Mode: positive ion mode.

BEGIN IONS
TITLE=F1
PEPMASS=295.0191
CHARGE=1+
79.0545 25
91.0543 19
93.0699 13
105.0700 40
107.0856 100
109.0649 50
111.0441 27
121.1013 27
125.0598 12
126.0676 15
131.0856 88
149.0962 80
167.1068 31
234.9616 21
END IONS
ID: Low-mass fragments fit 93.0699 C7H9+, 91.0543 C7H7+, 79.0545 C6H7+. Elutes at 6.1 min.

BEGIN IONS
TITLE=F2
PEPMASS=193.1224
100.0757 45
105.0371 86
105.0700 46 C8H9+
107.0856 39 C8H11+
119.0856 33 C9H11+
123.0805 42 C8H11O+
133.1013 60 C10H13+
135.0805 53 C9H11O+
147.1170 40 C11H15+
151.0756 31 C9H11O2+
151.1119 36 C10H15O+
175.0755 43
175.1118 47 C12H15O+
193.1223 100 C12H17O2+ precursor
END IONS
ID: Composition C12H17O2+; not identified further. (p = 1.00). Elutes at 6.8 min.

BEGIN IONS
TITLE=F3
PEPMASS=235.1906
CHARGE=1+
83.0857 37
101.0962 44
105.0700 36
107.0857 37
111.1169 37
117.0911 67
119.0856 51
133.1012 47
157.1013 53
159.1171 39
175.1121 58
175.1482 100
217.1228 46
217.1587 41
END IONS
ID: Composition C12H27O4+; not identified further. A better scan would help confirm this. Elutes at 6.6 min.

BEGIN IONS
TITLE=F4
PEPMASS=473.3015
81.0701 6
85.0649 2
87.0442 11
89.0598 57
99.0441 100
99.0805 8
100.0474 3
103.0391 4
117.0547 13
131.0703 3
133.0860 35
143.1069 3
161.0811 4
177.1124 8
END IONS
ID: Low-mass fragments fit 133.0860 C6H13O3+, 117.0547 C5H9O3+, 99.0805 C6H11O+, 99.0441 C5H7O2+, 89.0598 C4H9O2+, 87.0442 C4H7O2+, 81.0701 C6H9+. Ranked ion formulas (unconfirmed): C25H46O6P+ (score 0.10, explains 85%). Elutes at 6.4 min.

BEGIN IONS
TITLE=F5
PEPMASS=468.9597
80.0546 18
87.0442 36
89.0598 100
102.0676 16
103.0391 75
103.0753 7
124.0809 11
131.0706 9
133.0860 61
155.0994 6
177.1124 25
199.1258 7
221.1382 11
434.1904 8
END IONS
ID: Low-mass fragments fit 133.0860 C6H13O3+, 131.0706 C6H11O3+, 103.0753 C5H11O2+, 103.0391 C4H7O3+, 89.0598 C4H9O2+, 87.0442 C4H7O2+. Elutes at 6.2 min.

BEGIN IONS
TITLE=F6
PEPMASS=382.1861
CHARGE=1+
117.0910 31 C6H13O2+
161.0962 97 C11H13O+
186.1041 25 C13H14O+•
203.1066 27 C13H15O2+
221.1172 100 C13H17O3+
243.1379 29 C16H19O2+
303.1592 43 C18H23O4+
321.1700 34 C18H25O5+
331.0196 31
331.1541 37
331.1908 31
349.1645 67
349.2020 31
367.1750 42
END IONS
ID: Ion formula probably C19H28NO7+. (p = 0.81). Elutes at 6.6 min.

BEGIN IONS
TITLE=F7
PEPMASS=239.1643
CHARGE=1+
99.0442 28 C5H7O2+
107.0857 16 C8H11+
111.0806 16 C7H11O+
123.0805 16 C8H11O+
125.0962 23 C8H13O+
137.0962 26 C9H13O+
143.1068 21 C8H15O2+
146.0271 56
161.1326 20 C12H17+
165.0912 18 C10H13O2+
179.1431 23 C12H19O+
203.1433 24 C14H19O+
221.1179 15
221.1538 100 C14H21O2+
END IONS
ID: Likely formula C14H22O3 ([M+H]+, ion C14H23O3+). (p = 0.89). Elutes at 6.6 min.

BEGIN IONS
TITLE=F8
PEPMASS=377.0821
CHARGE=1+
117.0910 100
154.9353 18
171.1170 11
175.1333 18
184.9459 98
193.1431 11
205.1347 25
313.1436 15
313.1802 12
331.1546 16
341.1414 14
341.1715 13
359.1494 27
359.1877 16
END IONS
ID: Low-mass fragments fit 171.1170 C13H15+, 117.0910 C6H13O2+. Elutes at 6.2 min.

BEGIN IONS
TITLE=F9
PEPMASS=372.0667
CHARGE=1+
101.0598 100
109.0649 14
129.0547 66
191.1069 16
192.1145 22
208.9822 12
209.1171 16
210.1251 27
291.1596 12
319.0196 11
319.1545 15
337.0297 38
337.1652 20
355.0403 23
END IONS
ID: Losses from the precursor: NH3 to 355.0403, H2O + NH3 to 337.0297. Ranked ion formulas (unconfirmed): C15H19NO6PS+ (score 0.52, explains 83%); C16H19ClNO5S+ (score 0.36, explains 83%). Top candidate: [M+H]+ of C15H18NO6PS. Under C15H19NO6PS+: fragments: 355.0403 C15H16O6PS+, 337.0297 C15H14O5PS+, 319.0196 C15H12O4PS+, 209.1171 C12H17O3+, 191.1069 C12H15O2+, 129.0547 C6H9O3+, 109.0649 C7H9O+, 101.0598 C5H9O2+. Elutes at 6.5 min.

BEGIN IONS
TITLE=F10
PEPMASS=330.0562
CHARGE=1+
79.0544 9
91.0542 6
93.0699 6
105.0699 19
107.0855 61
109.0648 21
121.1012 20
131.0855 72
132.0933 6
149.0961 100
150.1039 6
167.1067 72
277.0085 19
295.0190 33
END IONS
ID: Losses from the precursor: H2O + NH3 to 295.0190. Low-mass fragments fit 121.1012 C9H13+, 109.0648 C7H9O+, 107.0855 C8H11+, 105.0699 C8H9+, 93.0699 C7H9+, 91.0542 C7H7+, 79.0544 C6H7+. Ranked ion formulas (unconfirmed): C14H17ClNO4S+ (score 0.40, explains 100%). Elutes at 6.1 min.

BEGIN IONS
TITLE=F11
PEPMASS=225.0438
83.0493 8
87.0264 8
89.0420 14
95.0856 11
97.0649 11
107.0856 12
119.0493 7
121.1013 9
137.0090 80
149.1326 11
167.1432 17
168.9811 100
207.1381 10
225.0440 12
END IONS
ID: Losses from the precursor: C4H8 to 168.9811. Low-mass fragments fit 97.0649 C6H9O+, 83.0493 C5H7O+. Ranked ion formulas (unconfirmed): C8H9N4O2S+ (score 0.39, explains 51%). Elutes at 6.9 min.

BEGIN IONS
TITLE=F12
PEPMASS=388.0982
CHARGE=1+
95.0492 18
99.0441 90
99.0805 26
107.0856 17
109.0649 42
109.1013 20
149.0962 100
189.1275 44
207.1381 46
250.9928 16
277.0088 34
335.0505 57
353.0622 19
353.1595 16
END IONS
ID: Losses from the precursor: H2O + NH3 to 353.0622. Low-mass fragments fit 149.0962 C10H13O+, 109.1013 C8H13+, 109.0649 C7H9O+, 107.0856 C8H11+, 99.0805 C6H11O+, 99.0441 C5H7O2+, 95.0492 C6H7O+. Ranked ion formulas (unconfirmed): C14H18N3O10+ (score 0.10, explains 83%). Elutes at 6.0 min.

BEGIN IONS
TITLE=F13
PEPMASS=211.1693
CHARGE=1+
93.0699 13 C7H9+
95.0856 13 C7H11+
105.0336 56
105.0699 39 C8H9+
107.0855 81 C8H11+
119.0856 17
133.1012 25 C10H13+
135.0805 12
135.1168 23 C10H15+
149.0598 100
165.0911 12
175.1482 33 C13H19+
193.1224 17
193.1587 21 C13H21O+
END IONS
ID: Likely formula C13H22O2 ([M+H]+, ion C13H23O2+). (p = 0.92). Elutes at 6.3 min.

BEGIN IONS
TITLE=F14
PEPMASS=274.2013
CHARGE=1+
99.0443 35 C5H7O2+
107.0858 26 C8H11+
109.0648 27 C7H9O+
109.1014 35 C8H13+
113.0599 26 C6H9O2+
123.0805 100 C8H11O+
133.1014 27 C10H13+
153.0911 56
179.1070 35 C11H15O2+
197.1173 45 C11H17O3+
221.1178 33
221.1535 46 C14H21O2+
239.1283 50
239.1644 73 C14H23O3+
END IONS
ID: Likely formula C14H24O4 ([M+NH4]+, ion C14H28NO4+). (p = 0.85). Elutes at 6.1 min.

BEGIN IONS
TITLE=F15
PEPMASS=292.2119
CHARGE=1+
97.0648 6 C6H9O+
99.0443 6 C5H7O2+
101.0235 11 C4H5O3+
113.0598 100 C6H9O2+
117.0911 11 C6H13O2+
131.0703 5 C6H11O3+
159.0654 27 C7H11O4+
199.1322 6 C11H19O3+
217.1069 10
247.1543 5 C12H23O5+
274.1107 5
274.1483 9
275.1276 5
275.1526 7
END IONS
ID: Likely formula C14H26O5 ([M+NH4]+, ion C14H30NO5+). (p = 0.90). Elutes at 6.2 min.

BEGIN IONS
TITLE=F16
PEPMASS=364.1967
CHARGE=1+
83.0492 5 C5H7O+
101.0597 22 C5H9O2+
111.0440 44 C6H7O2+
129.0546 54 C6H9O3+
147.0652 35 C6H11O4+
183.1016 12 C10H15O3+
201.1121 100 C10H17O4+
311.1489 2
329.1597 7 C16H25O7+
END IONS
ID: [M+NH4]+ of C16H26O8; a weak lead is 6-[4-(5-carboxypentanoyloxy)butoxy]-6-oxohexanoic acid, O=C(O)CCCCC(=O)OCCCCOC(=O)CCCCC(=O)O or something close to it. Class: Carboxylic acids and derivatives. (p = 0.51). Elutes at 6.7 min.
Candidates for C16H26O8 [M+NH4]+, with the chance of each: 6-[4-(5-carboxypentanoyloxy)butoxy]-6-oxohexanoic acid, O=C(O)CCCCC(=O)OCCCCOC(=O)CCCCC(=O)O: 41%; 6-[3-(5-carboxypentanoyloxy)butoxy]-6-oxohexanoic acid, CC(CCOC(=O)CCCCC(=O)O)OC(=O)CCCCC(=O)O: 15%; not listed: 44%

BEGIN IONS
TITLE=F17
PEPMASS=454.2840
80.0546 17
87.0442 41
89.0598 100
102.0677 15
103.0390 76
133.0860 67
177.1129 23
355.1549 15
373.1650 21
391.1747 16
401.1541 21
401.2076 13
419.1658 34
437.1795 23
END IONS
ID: Low-mass fragments fit 133.0860 C6H13O3+, 103.0390 C4H7O3+, 89.0598 C4H9O2+, 87.0442 C4H7O2+. Elutes at 6.2 min.

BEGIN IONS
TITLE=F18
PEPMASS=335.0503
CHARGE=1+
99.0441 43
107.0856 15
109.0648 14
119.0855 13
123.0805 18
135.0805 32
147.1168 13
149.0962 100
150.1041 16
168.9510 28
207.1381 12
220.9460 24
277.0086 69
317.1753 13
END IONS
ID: Low-mass fragments fit 123.0805 C8H11O+, 119.0855 C9H11+, 109.0648 C7H9O+, 107.0856 C8H11+, 99.0441 C5H7O2+. Ranked ion formulas (unconfirmed): C17H16ClO3S+ (score 0.20, explains 85%). Elutes at 6.4 min.

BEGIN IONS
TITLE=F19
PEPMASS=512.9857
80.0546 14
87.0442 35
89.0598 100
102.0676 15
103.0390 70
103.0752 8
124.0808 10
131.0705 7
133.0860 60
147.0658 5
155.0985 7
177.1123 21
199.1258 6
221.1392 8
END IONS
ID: Low-mass fragments fit 133.0860 C6H13O3+, 131.0705 C6H11O3+, 103.0752 C5H11O2+, 103.0390 C4H7O3+, 89.0598 C4H9O2+, 87.0442 C4H7O2+. Elutes at 6.4 min.

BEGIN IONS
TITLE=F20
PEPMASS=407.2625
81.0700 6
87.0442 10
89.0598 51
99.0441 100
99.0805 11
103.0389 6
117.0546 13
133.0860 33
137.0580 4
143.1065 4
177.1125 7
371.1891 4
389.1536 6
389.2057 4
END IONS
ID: Low-mass fragments fit 133.0860 C6H13O3+, 117.0546 C5H9O3+, 103.0389 C4H7O3+, 99.0805 C6H11O+, 99.0441 C5H7O2+, 89.0598 C4H9O2+, 87.0442 C4H7O2+, 81.0700 C6H9+. Elutes at 6.2 min.

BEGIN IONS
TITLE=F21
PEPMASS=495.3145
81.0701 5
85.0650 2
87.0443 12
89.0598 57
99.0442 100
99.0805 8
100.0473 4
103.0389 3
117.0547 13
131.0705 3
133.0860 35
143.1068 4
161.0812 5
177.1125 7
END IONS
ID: Low-mass fragments fit 133.0860 C6H13O3+, 117.0547 C5H9O3+, 99.0805 C6H11O+, 99.0442 C5H7O2+, 89.0598 C4H9O2+, 87.0443 C4H7O2+, 81.0701 C6H9+. Elutes at 6.5 min.

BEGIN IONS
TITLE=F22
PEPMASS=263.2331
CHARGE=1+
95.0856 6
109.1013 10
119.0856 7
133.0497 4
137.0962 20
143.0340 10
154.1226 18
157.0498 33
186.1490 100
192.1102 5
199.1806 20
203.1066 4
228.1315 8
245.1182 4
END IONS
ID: Unknown. Elutes at 5.9 min.

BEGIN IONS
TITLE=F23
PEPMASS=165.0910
91.0542 6 C7H7+
93.0699 10 C7H9+
94.0733 10
95.0492 4 C6H7O+
95.0856 20 C7H11+
105.0700 24 C8H9+
119.0493 26 C8H7O+
119.0856 15 C9H11+
120.0526 82
121.0649 8 C8H9O+
123.0805 100 C8H11O+
129.0700 5 C10H9+
147.0805 27 C10H11O+
165.0914 52 C10H13O2+ precursor
END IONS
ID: Likely formula C10H12O2 ([M+H]+, ion C10H13O2+). (p = 0.86). Elutes at 6.0 min.

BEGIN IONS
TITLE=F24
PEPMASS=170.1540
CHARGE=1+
83.0857 11 C6H11+
88.0758 100 C4H10NO+
170.1541 80 C10H20NO+ precursor
END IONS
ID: Likely formula C10H19NO ([M+H]+, ion C10H20NO+). (p = 0.76). Elutes at 6.6 min.

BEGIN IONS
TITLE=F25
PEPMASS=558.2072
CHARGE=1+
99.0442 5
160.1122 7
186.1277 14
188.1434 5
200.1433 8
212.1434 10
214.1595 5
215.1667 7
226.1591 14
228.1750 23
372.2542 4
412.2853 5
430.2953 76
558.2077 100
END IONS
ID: Low-mass fragments fit 160.1122 C11H14N+, 99.0442 C5H7O2+. Elutes at 6.2 min.

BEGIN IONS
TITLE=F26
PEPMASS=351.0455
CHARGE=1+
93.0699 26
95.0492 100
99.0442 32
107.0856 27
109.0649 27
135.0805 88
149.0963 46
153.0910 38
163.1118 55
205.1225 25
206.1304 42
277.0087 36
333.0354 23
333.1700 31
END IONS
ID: Losses from the precursor: H2O to 333.0354. Low-mass fragments fit 149.0963 C10H13O+, 135.0805 C9H11O+, 109.0649 C7H9O+, 107.0856 C8H11+, 99.0442 C5H7O2+, 95.0492 C6H7O+, 93.0699 C7H9+. Ranked ion formulas (unconfirmed): C17H16ClO4S+ (score 0.12, explains 78%). Elutes at 6.8 min.

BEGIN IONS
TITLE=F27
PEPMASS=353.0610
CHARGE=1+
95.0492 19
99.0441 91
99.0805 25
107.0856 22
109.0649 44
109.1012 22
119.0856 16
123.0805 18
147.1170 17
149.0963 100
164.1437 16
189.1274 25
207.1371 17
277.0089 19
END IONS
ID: Low-mass fragments fit 149.0963 C10H13O+, 147.1170 C11H15+, 123.0805 C8H11O+, 119.0856 C9H11+, 109.1012 C8H13+, 109.0649 C7H9O+, 107.0856 C8H11+, 99.0805 C6H11O+, 99.0441 C5H7O2+, 95.0492 C6H7O+. Ranked ion formulas (unconfirmed): C14H18BrN4O2+ (score 0.29, explains 96%); C14H13N2O9+ (score 0.10, explains 75%). Elutes at 6.0 min.

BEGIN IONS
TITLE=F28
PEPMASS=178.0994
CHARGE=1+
79.0544 4 C6H7+
81.0701 6 C6H9+
83.0493 2
83.0857 43 C6H11+
86.0602 10 C4H8NO+
91.0543 4
97.1013 66 C7H13+
100.0757 7 C5H10NO+
100.1121 10 C6H14N+
105.0335 6
107.0856 10
125.0962 31
142.1227 9 C8H16NO+
178.0994 100 C8H17ClNO+ precursor
END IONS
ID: Tentatively 8-chlorooctanamide, NC(=O)CCCCCCCCl (C8H16ClNO, [M+H]+). Class: Fatty Acyls. (p = 0.64). Elutes at 6.7 min.
Candidates for C8H16ClNO [M+H]+, with the chance of each: 8-chlorooctanamide, NC(=O)CCCCCCCCl: 64%; not listed: 36%

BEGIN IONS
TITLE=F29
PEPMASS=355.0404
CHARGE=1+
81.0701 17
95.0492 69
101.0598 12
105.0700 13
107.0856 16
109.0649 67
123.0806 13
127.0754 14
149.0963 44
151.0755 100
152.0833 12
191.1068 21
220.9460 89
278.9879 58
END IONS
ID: Low-mass fragments fit 151.0755 C9H11O2+, 149.0963 C10H13O+, 127.0754 C7H11O2+, 123.0806 C8H11O+, 109.0649 C7H9O+, 107.0856 C8H11+, 105.0700 C8H9+, 101.0598 C5H9O2+, 95.0492 C6H7O+, 81.0701 C6H9+. Elutes at 6.3 min.

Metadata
Source given for the study: environmental samples
MS platform: Q Exactive
Study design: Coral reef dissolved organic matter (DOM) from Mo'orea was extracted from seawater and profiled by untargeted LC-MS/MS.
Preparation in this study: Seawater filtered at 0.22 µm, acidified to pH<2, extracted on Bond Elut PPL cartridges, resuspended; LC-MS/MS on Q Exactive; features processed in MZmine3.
Setting: coral reef, Mo'orea
Method: Q Exactive LC-MS/MS, PPL extract
Material: seawater DOM (PPL extract)
Dataset: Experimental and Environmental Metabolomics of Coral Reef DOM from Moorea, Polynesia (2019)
